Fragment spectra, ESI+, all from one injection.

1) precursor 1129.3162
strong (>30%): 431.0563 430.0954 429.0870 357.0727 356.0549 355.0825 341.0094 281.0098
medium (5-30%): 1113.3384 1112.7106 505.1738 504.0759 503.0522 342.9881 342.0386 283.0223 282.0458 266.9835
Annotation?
Likely siloxane background ion. This scan alone may not settle the call. Estimated probability 0.93. RT 1530 s.

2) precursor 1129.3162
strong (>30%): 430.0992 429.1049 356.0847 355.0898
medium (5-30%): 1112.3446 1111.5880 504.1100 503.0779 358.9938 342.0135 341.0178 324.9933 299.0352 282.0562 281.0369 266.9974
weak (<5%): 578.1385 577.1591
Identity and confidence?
Likely siloxane background ion. This scan alone may not settle the call. Estimated probability 0.93. RT 1531 s.

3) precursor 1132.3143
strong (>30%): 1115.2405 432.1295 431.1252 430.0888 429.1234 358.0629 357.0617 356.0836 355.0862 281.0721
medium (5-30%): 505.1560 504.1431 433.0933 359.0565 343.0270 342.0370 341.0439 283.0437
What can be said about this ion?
Likely siloxane background ion. This scan alone may not settle the call. Estimated probability 0.93. RT 1531 s.

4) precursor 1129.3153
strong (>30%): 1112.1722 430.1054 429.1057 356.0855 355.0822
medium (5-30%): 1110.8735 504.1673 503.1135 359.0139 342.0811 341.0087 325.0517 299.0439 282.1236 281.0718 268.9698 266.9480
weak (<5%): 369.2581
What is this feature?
Likely siloxane background ion. This scan alone may not settle the call. Estimated probability 0.93. RT 1539 s.

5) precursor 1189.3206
strong (>30%): 503.1016 [C20H23O15+] 431.1135 [C25H19O7+] 430.1572 [C30H22O3+•] 429.0400 355.0545 281.0202
medium (5-30%): 505.0740 504.3473 357.0096 [C13H9O12+] 356.1091 [C16H20O9+•] 343.0648 [C14H15O10+] 341.9901 341.0750 325.0012 298.9879 [C7H7O13+] 283.0968 [C17H15O4+] 282.0724 266.9577
What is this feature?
Ion formula probably C54H61O30+. Estimated probability 0.51. RT 1543 s.

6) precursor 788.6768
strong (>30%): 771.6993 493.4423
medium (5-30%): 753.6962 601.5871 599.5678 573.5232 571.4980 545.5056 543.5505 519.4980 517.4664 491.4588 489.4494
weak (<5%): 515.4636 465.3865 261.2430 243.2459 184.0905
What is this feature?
The ion is C49H90NO6+. This scan alone may not settle the call. RT 1544 s.

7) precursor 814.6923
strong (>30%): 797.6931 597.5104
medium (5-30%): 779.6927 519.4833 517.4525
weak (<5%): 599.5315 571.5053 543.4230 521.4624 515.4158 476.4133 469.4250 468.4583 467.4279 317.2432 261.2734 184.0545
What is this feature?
The ion is C51H92NO6+. This scan alone may not settle the call. RT 1546 s.

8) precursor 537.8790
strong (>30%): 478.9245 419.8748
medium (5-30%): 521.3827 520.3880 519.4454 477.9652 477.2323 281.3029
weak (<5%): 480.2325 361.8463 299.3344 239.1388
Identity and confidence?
Likely inorganic or metal-containing ion. Estimated probability 0.80. RT 1549 s.

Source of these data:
Organism: Homo sapiens
MS platform: LTQ Velos ETD
Material: blood plasma
Method: LC-MS/MS lipidomics positive mode
Clinical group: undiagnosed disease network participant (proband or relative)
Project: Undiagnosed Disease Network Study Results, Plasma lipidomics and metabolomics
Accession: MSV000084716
